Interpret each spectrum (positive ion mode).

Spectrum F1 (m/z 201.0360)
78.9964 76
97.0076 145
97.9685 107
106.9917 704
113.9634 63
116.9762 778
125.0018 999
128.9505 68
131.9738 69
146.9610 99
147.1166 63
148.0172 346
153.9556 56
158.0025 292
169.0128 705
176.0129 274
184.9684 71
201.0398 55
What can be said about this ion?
Ion formula probably C8H9O6+. This spectrum alone may not be enough to confirm it. Some main peaks are unassigned, so the spectrum may be mixed. Elutes at 4.4 min.

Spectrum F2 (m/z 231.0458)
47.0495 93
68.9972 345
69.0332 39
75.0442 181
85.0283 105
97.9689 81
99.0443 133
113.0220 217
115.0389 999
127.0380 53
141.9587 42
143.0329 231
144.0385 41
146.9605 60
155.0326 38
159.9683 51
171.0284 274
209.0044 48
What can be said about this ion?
Ion formula probably C9H11O7+. This spectrum alone may not be enough to confirm it. Elutes at 4.8 min.
Peaks: 47.0495 C2H7O+; 68.9972 C3HO2+; 75.0442 C3H7O2+; 85.0283 C4H5O2+; 99.0443 C5H7O2+; 115.0389 C5H7O3+; 127.0380 C6H7O3+; 143.0329 C6H7O4+ (C3H4O3 lost); 171.0284 C7H7O5+ (C2H4O2 lost)

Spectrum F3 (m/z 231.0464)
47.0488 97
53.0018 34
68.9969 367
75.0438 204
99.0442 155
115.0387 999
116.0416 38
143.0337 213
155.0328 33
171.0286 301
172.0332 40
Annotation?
Ion C9H11O7+, likely [M+H]+ of C9H10O7; structure open. This scan alone may not settle the call. Elutes at 5.5 min.
Chance of each structure for C9H10O7 [M+H]+: dimethyl (2S)-4-methoxy-5-oxo-2H-furan-2,3-dicarboxylate, COC(=O)C1=C(OC)C(=O)OC1C(=O)OC (0.10); other (0.90)
Peaks: 47.0488 C2H7O+; 68.9969 C3HO2+; 75.0438 C3H7O2+; 99.0442 C5H7O2+; 115.0387 C5H7O3+; 143.0337 C6H7O4+ (C3H4O3 lost); 171.0286 C7H7O5+ (C2H4O2 lost)

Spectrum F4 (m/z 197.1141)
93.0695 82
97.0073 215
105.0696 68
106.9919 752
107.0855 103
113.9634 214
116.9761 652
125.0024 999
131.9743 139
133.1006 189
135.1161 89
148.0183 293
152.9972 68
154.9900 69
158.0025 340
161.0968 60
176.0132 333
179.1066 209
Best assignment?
Ion formula probably C11H17O3+. This scan alone may not settle the call. Some main peaks are unassigned, so the spectrum may be mixed. Elutes at 5.6 min.

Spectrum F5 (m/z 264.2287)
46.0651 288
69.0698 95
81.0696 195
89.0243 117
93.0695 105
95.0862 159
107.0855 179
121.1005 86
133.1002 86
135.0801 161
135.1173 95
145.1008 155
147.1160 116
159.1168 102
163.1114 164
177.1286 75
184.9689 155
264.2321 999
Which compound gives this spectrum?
Ion formula probably C17H30NO+. Elutes at 6.0 min.
Peaks: 46.0651 C2H8N+; 69.0698 C5H9+; 81.0696 C6H9+; 93.0695 C7H9+; 95.0862 C7H11+; 107.0855 C8H11+; 121.1005 C9H13+; 133.1002 C10H13+; 135.0801 C9H11O+; 135.1173 C10H15+; 145.1008 C11H13+; 147.1160 C11H15+; 163.1114 C11H15O+; 264.2321 precursor

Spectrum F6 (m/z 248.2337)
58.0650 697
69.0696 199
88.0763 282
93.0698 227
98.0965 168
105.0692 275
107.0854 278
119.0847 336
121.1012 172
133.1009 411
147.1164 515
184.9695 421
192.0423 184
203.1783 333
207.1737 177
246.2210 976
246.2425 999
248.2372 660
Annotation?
Ion formula probably C17H30N+. Elutes at 6.6 min.
Peaks: 58.0650 C3H8N+; 69.0696 C5H9+; 93.0698 C7H9+; 98.0965 C6H12N+; 105.0692 C8H9+; 107.0854 C8H11+; 119.0847 C9H11+; 121.1012 C9H13+; 133.1009 C10H13+; 147.1164 C11H15+; 248.2372 precursor

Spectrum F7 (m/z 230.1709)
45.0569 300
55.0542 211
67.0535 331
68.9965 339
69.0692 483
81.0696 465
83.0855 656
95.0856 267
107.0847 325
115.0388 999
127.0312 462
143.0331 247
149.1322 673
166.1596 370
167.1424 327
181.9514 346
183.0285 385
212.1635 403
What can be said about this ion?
Ion formula probably C12H24NO3+. Elutes at 6.7 min.
Peaks: 55.0542 C4H7+; 67.0535 C5H7+; 68.9965 C3HO2+; 69.0692 C5H9+; 81.0696 C6H9+; 83.0855 C6H11+; 95.0856 C7H11+; 107.0847 C8H11+; 115.0388 C5H7O3+; 149.1322 C11H17+ (CH7NO3 lost); 166.1596 C11H20N+ (CH2O2 + H2O lost); 167.1424 C11H19O+ (CH5NO2 lost)

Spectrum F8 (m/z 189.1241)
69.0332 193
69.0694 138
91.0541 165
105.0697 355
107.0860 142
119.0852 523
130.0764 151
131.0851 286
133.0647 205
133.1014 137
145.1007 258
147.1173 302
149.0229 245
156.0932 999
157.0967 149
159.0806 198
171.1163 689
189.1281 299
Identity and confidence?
The ion is C13H17O+. This scan alone may not settle the call. Elutes at 7.0 min.
Peaks: 69.0332 C4H5O+; 69.0694 C5H9+; 91.0541 C7H7+ (C6H10O lost); 105.0697 C8H9+ (C5H8O lost); 107.0860 C8H11+ (C5H6O lost); 119.0852 C9H11+ (C4H6O lost); 131.0851 C10H11+ (C3H6O lost); 133.0647 C9H9O+ (C4H8 lost); 133.1014 C10H13+ (C3H4O lost); 145.1007 C11H13+ (C2H4O lost); 147.1173 C11H15+ (C2H2O lost); 156.0932 C12H12+•; 159.0806 C11H11O+ (C2H6 lost); 171.1163 C13H15+ (H2O lost); 189.1281 precursor

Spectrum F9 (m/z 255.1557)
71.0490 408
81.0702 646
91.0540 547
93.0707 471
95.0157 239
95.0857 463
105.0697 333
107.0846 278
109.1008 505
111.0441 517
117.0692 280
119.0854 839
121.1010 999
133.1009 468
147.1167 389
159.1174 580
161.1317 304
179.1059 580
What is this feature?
Ion formula probably C14H23O4+. Another ion of the same compound would help confirm this. Elutes at 7.0 min.
Peaks: 71.0490 C4H7O+; 81.0702 C6H9+; 91.0540 C7H7+; 93.0707 C7H9+; 95.0857 C7H11+; 105.0697 C8H9+; 107.0846 C8H11+; 109.1008 C8H13+; 111.0441 C6H7O2+; 117.0692 C9H9+; 119.0854 C9H11+; 121.1010 C9H13+; 133.1009 C10H13+; 147.1167 C11H15+; 159.1174 C12H15+ (C2H8O4 lost); 161.1317 C12H17+ (C2H6O4 lost); 179.1059 C11H15O2+ (C3H8O2 lost)

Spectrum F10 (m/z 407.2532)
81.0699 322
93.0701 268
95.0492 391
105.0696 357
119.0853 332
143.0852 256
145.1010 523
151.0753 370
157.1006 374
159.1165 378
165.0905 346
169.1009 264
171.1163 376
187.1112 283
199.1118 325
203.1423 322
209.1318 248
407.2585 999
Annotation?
Ion formula probably C27H35O3+. Elutes at 7.1 min.
Peaks: 81.0699 C6H9+; 93.0701 C7H9+; 95.0492 C6H7O+; 105.0696 C8H9+; 119.0853 C9H11+; 143.0852 C11H11+; 145.1010 C11H13+; 151.0753 C9H11O2+; 157.1006 C12H13+; 159.1165 C12H15+; 165.0905 C10H13O2+; 169.1009 C13H13+; 171.1163 C13H15+; 187.1112 C13H15O+; 199.1118 C14H15O+; 203.1423 C14H19O+; 209.1318 C16H17+; 407.2585 precursor

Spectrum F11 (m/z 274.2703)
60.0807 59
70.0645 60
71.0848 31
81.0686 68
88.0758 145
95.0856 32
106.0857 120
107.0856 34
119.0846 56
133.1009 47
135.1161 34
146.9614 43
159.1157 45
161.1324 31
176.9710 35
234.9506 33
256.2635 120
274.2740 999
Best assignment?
[M+H]+ of C16H35NO2; a weak lead is Lauryldiethanolamine, CCCCCCCCCCCCN(CCO)CCO or something close to it. This scan alone may not settle the call. Elutes at 7.2 min.
Chance of each structure: Lauryldiethanolamine, CCCCCCCCCCCCN(CCO)CCO as [M+H]+ (0.37); Palmitic acid, CCCCCCCCCCCCCCCC(=O)O as [M+NH4]+ (0.05); other (0.58)
Peaks: 60.0807 C3H10N+; 70.0645 C4H8N+; 71.0848 C5H11+; 88.0758 C4H10NO+; 95.0856 C7H11+; 106.0857 C4H12NO2+; 107.0856 C8H11+; 135.1161 C10H15+; 256.2635 C16H34NO+ (H2O lost); 274.2740 precursor

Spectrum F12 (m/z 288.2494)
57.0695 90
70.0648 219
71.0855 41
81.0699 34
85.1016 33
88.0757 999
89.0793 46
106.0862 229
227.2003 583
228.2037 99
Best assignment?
[M+H]+ of C16H33NO3; a weak lead is Lauryl diethanolamide, CCCCCCCCCCCC(=O)N(CCO)CCO or something close to it. Class: Fatty Acyls. Elutes at 7.3 min.
Chance of each structure for C16H33NO3 [M+H]+: Lauryl diethanolamide, CCCCCCCCCCCC(=O)N(CCO)CCO (0.60); 2-(2-hydroxyethylamino)ethyl dodecanoate, CCCCCCCCCCCC(=O)OCCNCCO (0.06); other (0.34)
Peaks: 57.0695 C4H9+; 70.0648 C4H8N+; 71.0855 C5H11+; 88.0757 C4H10NO+; 106.0862 C4H12NO2+; 227.2003 C14H27O2+ (C2H7NO lost)

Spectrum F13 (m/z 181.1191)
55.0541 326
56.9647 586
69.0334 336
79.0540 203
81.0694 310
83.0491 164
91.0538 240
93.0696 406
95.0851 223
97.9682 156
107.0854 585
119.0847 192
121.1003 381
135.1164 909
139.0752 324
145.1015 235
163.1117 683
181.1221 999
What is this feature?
[M+H]+ of C11H16O2, probably Dihydroactinidiolide, CC1(C)CCCC2(C)OC(=O)C=C12. Class: Benzofurans. This scan alone may not settle the call. Elutes at 7.4 min.
Chance of each structure for C11H16O2 [M+H]+: Dihydroactinidiolide, CC1(C)CCCC2(C)OC(=O)C=C12 (0.76); other (0.24)
Peaks: 55.0541 C4H7+; 69.0334 C4H5O+; 79.0540 C6H7+; 81.0694 C6H9+; 83.0491 C5H7O+ (C6H10O lost); 91.0538 C7H7+ (C4H10O2 lost); 93.0696 C7H9+ (C4H8O2 lost); 95.0851 C7H11+ (C4H6O2 lost); 107.0854 C8H11+ (C3H6O2 lost); 119.0847 C9H11+ (C2H6O2 lost); 121.1003 C9H13+ (C2H4O2 lost); 135.1164 C10H15+ (CH2O2 lost); 139.0752 C8H11O2+ (C3H6 lost); 145.1015 C11H13+ (2 H2O lost); 163.1117 C11H15O+ (H2O lost); 181.1221 precursor

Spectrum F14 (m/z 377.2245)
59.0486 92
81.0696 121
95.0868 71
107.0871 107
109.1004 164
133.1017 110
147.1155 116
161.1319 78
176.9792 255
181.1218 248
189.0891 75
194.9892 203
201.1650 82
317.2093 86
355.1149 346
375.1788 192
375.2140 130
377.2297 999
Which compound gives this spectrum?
Ion formula probably C20H34NaO5+. This spectrum alone may not be enough to confirm it. Elutes at 7.4 min.

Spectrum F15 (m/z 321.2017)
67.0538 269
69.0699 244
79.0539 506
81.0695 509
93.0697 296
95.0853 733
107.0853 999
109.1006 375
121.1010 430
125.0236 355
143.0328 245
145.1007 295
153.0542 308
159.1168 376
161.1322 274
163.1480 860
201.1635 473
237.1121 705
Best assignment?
Ion formula probably C19H29O4+. Elutes at 7.6 min.
Peaks: 67.0538 C5H7+; 69.0699 C5H9+; 79.0539 C6H7+; 81.0695 C6H9+; 93.0697 C7H9+; 95.0853 C7H11+; 107.0853 C8H11+; 109.1006 C8H13+; 121.1010 C9H13+; 125.0236 C6H5O3+; 145.1007 C11H13+; 153.0542 C8H9O3+; 159.1168 C12H15+; 161.1322 C12H17+; 163.1480 C12H19+; 201.1635 C15H21+; 237.1121 C13H17O4+ (C6H12 lost)

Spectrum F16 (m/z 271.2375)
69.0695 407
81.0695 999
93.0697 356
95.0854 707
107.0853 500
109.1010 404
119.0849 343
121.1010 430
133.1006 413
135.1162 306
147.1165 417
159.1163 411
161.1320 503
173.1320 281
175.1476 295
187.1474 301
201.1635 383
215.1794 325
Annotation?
Ion formula probably C20H31+. This scan alone may not settle the call. Elutes at 8.6 min.
Peaks: 69.0695 C5H9+; 81.0695 C6H9+; 93.0697 C7H9+; 95.0854 C7H11+; 107.0853 C8H11+; 109.1010 C8H13+; 119.0849 C9H11+; 121.1010 C9H13+; 133.1006 C10H13+; 135.1162 C10H15+; 147.1165 C11H15+; 159.1163 C12H15+; 161.1320 C12H17+; 173.1320 C13H17+ (C7H14 lost); 175.1476 C13H19+ (C7H12 lost); 187.1474 C14H19+ (C6H12 lost); 201.1635 C15H21+ (C5H10 lost); 215.1794 C16H23+ (C4H8 lost)

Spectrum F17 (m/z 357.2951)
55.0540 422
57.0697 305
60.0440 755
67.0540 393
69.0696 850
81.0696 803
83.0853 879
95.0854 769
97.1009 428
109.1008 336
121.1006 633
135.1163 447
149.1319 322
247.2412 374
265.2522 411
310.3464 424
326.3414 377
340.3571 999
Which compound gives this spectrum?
The ion is C21H41O4+. Class: Glycerolipids. Elutes at 9.2 min.
Peaks: 55.0540 C4H7+; 57.0697 C4H9+; 67.0540 C5H7+; 69.0696 C5H9+; 81.0696 C6H9+; 83.0853 C6H11+; 95.0854 C7H11+; 97.1009 C7H13+; 109.1008 C8H13+; 121.1006 C9H13+; 135.1163 C10H15+; 149.1319 C11H17+; 247.2412 C18H31+; 265.2522 C18H33O+ (C3H8O3 lost)

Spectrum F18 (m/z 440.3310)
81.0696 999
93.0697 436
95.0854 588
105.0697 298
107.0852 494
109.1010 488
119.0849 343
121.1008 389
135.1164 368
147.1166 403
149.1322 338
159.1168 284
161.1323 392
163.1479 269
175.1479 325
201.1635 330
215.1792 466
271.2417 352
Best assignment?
Ion formula probably C25H46NO5+. Another ion of the same compound would help confirm this. Elutes at 9.3 min.
Peaks: 81.0696 C6H9+; 93.0697 C7H9+; 95.0854 C7H11+; 105.0697 C8H9+; 107.0852 C8H11+; 109.1010 C8H13+; 119.0849 C9H11+; 121.1008 C9H13+; 135.1164 C10H15+; 147.1166 C11H15+; 149.1322 C11H17+; 159.1168 C12H15+; 161.1323 C12H17+; 163.1479 C12H19+; 175.1479 C13H19+; 201.1635 C15H21+; 215.1792 C16H23+

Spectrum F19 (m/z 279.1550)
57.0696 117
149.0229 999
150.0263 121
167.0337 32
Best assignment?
[M+H]+ of C16H22O4; a weak lead is Dibutyl phthalate, CCCCOC(=O)c1ccccc1C(=O)OCCCC or something close to it. Class: Benzene and substituted derivatives. Elutes at 9.4 min.
Chance of each structure for C16H22O4 [M+H]+: Dibutyl phthalate, CCCCOC(=O)c1ccccc1C(=O)OCCCC (0.55); Diisobutyl phthalate, CC(C)COC(=O)c1ccccc1C(=O)OCC(C)C (0.11); other (0.34)
Peaks: 57.0696 C4H9+; 149.0229 C8H5O3+

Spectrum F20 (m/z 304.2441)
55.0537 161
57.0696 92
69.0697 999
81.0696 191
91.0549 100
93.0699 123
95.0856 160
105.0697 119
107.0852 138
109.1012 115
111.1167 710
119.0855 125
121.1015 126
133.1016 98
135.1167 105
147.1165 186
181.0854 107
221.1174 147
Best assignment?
[M+NH4]+ of C16H30O4, probably 2,2,4-Trimethyl-1,3-pentadienol diisobutyrate, CC(C)C(=O)OCC(C)(C)C(OC(=O)C(C)C)C(C)C. Class: Carboxylic acids and derivatives. This scan alone may not settle the call. Elutes at 9.7 min.
Chance of each structure for C16H30O4 [M+NH4]+: 2,2,4-Trimethyl-1,3-pentadienol diisobutyrate, CC(C)C(=O)OCC(C)(C)C(OC(=O)C(C)C)C(C)C (0.77); other (0.23)
Peaks: 55.0537 C4H7+; 57.0696 C4H9+; 69.0697 C5H9+; 81.0696 C6H9+; 91.0549 C7H7+; 93.0699 C7H9+; 95.0856 C7H11+; 105.0697 C8H9+; 107.0852 C8H11+; 109.1012 C8H13+; 111.1167 C8H15+; 119.0855 C9H11+; 121.1015 C9H13+; 133.1016 C10H13+; 135.1167 C10H15+; 147.1165 C11H15+

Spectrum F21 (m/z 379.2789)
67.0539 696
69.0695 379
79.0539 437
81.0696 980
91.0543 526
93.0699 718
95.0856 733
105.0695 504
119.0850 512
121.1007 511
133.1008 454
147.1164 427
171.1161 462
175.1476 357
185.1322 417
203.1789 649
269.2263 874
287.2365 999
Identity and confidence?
Ion C23H39O4+, likely [M+H]+ of C23H38O4; structure open. Class: Glycerolipids. This scan alone may not settle the call. Elutes at 9.8 min.
Peaks: 67.0539 C5H7+; 69.0695 C5H9+; 79.0539 C6H7+; 81.0696 C6H9+; 91.0543 C7H7+; 93.0699 C7H9+; 95.0856 C7H11+; 105.0695 C8H9+; 119.0850 C9H11+; 121.1007 C9H13+; 133.1008 C10H13+; 147.1164 C11H15+; 171.1161 C13H15+; 175.1476 C13H19+; 185.1322 C14H17+; 203.1789 C15H23+; 269.2263 C20H29+; 287.2365 C20H31O+ (C3H8O3 lost)

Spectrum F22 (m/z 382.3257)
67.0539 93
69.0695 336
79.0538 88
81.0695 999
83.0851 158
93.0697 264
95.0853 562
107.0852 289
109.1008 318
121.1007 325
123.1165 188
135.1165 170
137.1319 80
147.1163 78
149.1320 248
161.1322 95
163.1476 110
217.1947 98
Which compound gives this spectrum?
Ion C23H44NO3+, likely [M+NH4]+ of C23H40O3; structure open. Class: Prenol lipids. Elutes at 9.9 min.
Peaks: 67.0539 C5H7+; 69.0695 C5H9+; 79.0538 C6H7+; 81.0695 C6H9+; 83.0851 C6H11+; 93.0697 C7H9+; 95.0853 C7H11+; 107.0852 C8H11+; 109.1008 C8H13+; 121.1007 C9H13+; 123.1165 C9H15+; 135.1165 C10H15+; 137.1319 C10H17+; 147.1163 C11H15+; 149.1320 C11H17+; 161.1322 C12H17+; 163.1476 C12H19+

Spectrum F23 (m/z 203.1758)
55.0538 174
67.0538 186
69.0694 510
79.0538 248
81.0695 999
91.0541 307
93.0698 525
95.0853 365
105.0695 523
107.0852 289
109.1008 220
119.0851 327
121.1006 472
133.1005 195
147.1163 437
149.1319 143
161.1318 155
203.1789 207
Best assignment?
Ion formula probably C15H23+. This scan alone may not settle the call. Elutes at 10.0 min.
Peaks: 55.0538 C4H7+; 67.0538 C5H7+; 69.0694 C5H9+; 79.0538 C6H7+; 81.0695 C6H9+; 91.0541 C7H7+; 93.0698 C7H9+; 95.0853 C7H11+; 105.0695 C8H9+ (C7H14 lost); 107.0852 C8H11+ (C7H12 lost); 109.1008 C8H13+ (C7H10 lost); 119.0851 C9H11+ (C6H12 lost); 121.1006 C9H13+ (C6H10 lost); 133.1005 C10H13+ (C5H10 lost); 147.1163 C11H15+ (C4H8 lost); 149.1319 C11H17+ (C4H6 lost); 161.1318 C12H17+ (C3H6 lost); 203.1789 precursor

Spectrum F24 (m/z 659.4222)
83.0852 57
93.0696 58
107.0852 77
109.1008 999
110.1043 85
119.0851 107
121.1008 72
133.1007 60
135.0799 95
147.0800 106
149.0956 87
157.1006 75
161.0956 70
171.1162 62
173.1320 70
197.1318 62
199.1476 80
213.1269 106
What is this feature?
[M+H]+ of C42H58O6, probably Fucoxanthin, CC(=O)OC1CC(C)(C)C(=C=CC(C)=CC=CC(C)=CC=CC=C(C)C=CC=C(C)C(=O)CC23OC2(C)CC(O)CC3(C)C)C(C)(O)C1. Class: Prenol lipids. Elutes at 10.2 min.
Chance of each structure for C42H58O6 [M+H]+: Fucoxanthin, CC(=O)OC1CC(C)(C)C(=C=CC(C)=CC=CC(C)=CC=CC=C(C)C=CC=C(C)C(=O)CC23OC2(C)CC(O)CC3(C)C)C(C)(O)C1 (0.87); other (0.13)
Peaks: 83.0852 C6H11+; 93.0696 C7H9+; 107.0852 C8H11+; 109.1008 C8H13+; 119.0851 C9H11+; 121.1008 C9H13+; 133.1007 C10H13+; 135.0799 C9H11O+; 147.0800 C10H11O+; 149.0956 C10H13O+; 157.1006 C12H13+; 161.0956 C11H13O+; 171.1162 C13H15+; 173.1320 C13H17+; 197.1318 C15H17+; 199.1476 C15H19+; 213.1269 C15H17O+

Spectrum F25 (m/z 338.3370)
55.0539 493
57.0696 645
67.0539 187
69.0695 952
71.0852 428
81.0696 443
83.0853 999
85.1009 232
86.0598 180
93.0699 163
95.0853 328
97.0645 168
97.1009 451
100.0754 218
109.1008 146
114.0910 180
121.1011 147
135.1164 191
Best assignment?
A weak lead: FA 22:1 amide, C22H43NO, [M+H]+. Elutes at 10.9 min.
Peaks: 55.0539 C4H7+; 57.0696 C4H9+; 67.0539 C5H7+; 69.0695 C5H9+; 71.0852 C5H11+; 81.0696 C6H9+; 83.0853 C6H11+; 85.1009 C6H13+; 86.0598 C4H8NO+; 93.0699 C7H9+; 95.0853 C7H11+; 97.0645 C6H9O+; 97.1009 C7H13+; 100.0754 C5H10NO+; 109.1008 C8H13+; 114.0910 C6H12NO+; 121.1011 C9H13+; 135.1164 C10H15+

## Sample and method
Organism or sample type: Taonia atomaria
Instrument: LCMS q-TOF
Preparation in this study: Thallus parts dipped 5 s in MeOH, dried under N2, redissolved in MeOH; UHPLC Kinetex Phenyl-Hexyl column, Bruker QToF Impact II, positive ESI.
This injection: extract: methanol surface dip (5 s); material: thallus surface
Data set: Taonia atomaria intrathallE project LCMS pos
MassIVE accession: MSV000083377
